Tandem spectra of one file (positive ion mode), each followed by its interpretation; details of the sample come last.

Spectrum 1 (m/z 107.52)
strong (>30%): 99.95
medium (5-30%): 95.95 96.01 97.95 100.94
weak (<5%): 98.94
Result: Likely inorganic or metal-containing ion. Observed at 9.4 min.

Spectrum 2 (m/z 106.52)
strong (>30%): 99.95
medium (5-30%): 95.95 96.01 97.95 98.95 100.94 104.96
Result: Likely inorganic or metal-containing ion. Observed at 9.5 min.

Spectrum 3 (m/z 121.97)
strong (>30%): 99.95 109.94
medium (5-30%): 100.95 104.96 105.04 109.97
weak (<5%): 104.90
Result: Likely inorganic or metal-containing ion. Observed at 9.8 min.

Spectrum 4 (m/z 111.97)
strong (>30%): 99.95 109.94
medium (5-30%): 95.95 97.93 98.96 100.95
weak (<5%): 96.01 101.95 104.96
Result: Likely inorganic or metal-containing ion. Observed at 9.8 min.

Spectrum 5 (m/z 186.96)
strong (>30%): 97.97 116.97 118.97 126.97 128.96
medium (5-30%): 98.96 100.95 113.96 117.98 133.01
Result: Likely inorganic or metal-containing ion. Observed at 10.0 min.

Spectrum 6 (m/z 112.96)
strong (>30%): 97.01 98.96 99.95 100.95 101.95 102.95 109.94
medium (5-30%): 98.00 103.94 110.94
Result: Likely inorganic or metal-containing ion. Observed at 10.3 min.

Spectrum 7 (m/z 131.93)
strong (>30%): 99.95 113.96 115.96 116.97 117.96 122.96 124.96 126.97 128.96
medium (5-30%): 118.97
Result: Likely inorganic or metal-containing ion. Observed at 10.3 min.

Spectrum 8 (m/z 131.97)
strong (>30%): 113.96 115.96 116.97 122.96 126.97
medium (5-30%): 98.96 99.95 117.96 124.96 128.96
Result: Likely inorganic or metal-containing ion. Observed at 10.4 min.

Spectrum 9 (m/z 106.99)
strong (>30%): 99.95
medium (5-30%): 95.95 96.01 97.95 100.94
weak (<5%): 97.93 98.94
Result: Likely inorganic or metal-containing ion. Observed at 10.5 min.

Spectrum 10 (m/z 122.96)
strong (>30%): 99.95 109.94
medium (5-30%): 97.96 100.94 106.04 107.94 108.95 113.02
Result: Likely inorganic or metal-containing ion. Observed at 10.7 min.

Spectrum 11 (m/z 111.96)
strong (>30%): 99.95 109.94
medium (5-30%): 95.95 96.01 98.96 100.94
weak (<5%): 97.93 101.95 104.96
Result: Likely inorganic or metal-containing ion. Observed at 10.8 min.

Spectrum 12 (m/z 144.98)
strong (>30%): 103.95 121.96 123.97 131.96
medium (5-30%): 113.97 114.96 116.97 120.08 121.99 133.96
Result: Likely inorganic or metal-containing ion. Observed at 10.8 min.

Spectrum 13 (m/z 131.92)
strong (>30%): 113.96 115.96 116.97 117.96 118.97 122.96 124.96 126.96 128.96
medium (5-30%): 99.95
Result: Likely inorganic or metal-containing ion. Observed at 11.0 min.

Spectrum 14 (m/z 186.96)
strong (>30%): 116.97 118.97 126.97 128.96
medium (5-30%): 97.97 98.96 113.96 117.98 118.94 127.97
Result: Likely inorganic or metal-containing ion. Observed at 11.0 min.

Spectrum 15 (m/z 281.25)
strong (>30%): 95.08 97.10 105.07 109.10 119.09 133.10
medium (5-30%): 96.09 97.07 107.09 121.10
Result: Ion formula probably C18H33O2+. Observed at 11.0 min.

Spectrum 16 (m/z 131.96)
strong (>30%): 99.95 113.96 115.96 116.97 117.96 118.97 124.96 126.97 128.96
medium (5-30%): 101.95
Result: Likely inorganic or metal-containing ion. Observed at 11.1 min.

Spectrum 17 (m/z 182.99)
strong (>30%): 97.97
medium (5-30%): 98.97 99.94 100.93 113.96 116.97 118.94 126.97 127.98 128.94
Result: Likely inorganic or metal-containing ion. Observed at 11.1 min.

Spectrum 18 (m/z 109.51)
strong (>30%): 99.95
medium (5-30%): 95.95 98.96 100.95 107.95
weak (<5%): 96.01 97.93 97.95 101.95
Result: Likely inorganic or metal-containing ion. Observed at 11.1 min.

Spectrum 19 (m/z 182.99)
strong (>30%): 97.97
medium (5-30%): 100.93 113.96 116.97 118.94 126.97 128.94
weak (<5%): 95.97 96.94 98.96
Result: Likely inorganic or metal-containing ion. Observed at 11.1 min.

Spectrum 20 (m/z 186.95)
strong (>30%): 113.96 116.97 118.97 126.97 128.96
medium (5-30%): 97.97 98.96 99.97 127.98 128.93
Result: Likely inorganic or metal-containing ion. A better scan would help confirm this. Observed at 11.2 min.

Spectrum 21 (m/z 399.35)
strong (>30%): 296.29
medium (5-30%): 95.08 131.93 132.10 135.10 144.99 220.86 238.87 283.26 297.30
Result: Ion formula probably C23H47N2O3+. Observed at 11.4 min.
Ranked candidates for C23H46N2O3 [M+H]+: pendecamaine, CCCCCCCCCCCCCCCC(=O)NCCC[N+](C)(C)CC(=O)[O-], p=0.47; none of these, p=0.53

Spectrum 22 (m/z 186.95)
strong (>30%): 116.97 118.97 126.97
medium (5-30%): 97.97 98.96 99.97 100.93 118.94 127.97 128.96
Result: Likely inorganic or metal-containing ion. Observed at 11.5 min.

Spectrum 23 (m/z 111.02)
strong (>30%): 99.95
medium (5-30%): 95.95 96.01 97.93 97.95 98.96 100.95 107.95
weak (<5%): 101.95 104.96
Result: Likely inorganic or metal-containing ion. Observed at 11.5 min.

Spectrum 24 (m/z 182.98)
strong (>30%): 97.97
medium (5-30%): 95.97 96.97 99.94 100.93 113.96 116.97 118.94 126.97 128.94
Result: Likely inorganic or metal-containing ion. Observed at 11.7 min.

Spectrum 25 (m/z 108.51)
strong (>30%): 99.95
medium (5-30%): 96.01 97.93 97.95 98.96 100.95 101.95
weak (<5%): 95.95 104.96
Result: Likely inorganic or metal-containing ion. Observed at 11.8 min.

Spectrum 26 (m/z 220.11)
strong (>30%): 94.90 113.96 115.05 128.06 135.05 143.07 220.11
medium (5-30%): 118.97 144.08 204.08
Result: Ion formula probably C16H14N+. A better scan would help confirm this. Observed at 11.8 min.

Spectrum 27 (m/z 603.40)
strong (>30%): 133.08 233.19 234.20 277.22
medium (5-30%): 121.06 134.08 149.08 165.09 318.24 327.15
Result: Ion formula probably C32H59O10+. Another ion of the same compound would help confirm this. Observed at 11.8 min.

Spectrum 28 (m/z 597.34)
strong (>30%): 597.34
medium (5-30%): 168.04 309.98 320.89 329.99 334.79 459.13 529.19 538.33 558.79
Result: Composition C30H54KO9+; not identified further. Another ion of the same compound would help confirm this. Observed at 11.8 min.

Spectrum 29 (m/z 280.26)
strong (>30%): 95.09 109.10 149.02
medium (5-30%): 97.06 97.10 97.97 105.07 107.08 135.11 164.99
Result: Ion formula probably C18H34NO+. Observed at 12.0 min.

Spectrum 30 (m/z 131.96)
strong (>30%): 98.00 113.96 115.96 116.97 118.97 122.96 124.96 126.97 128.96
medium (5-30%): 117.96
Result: Likely inorganic or metal-containing ion. Observed at 12.0 min.

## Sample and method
Instrument: compact
Preparation in this study: Cultures grown on Cheese Curd Agar, extracted with acetonitrile, analysed by LC-MS/MS on a Bruker compact instrument.
Run details: run type: medium control; extract: acetonitrile; medium: Cheese Curd Agar; method: LC-MS/MS, Bruker compact
Title: 20200304 WT laeA P.solitum extracts
Repository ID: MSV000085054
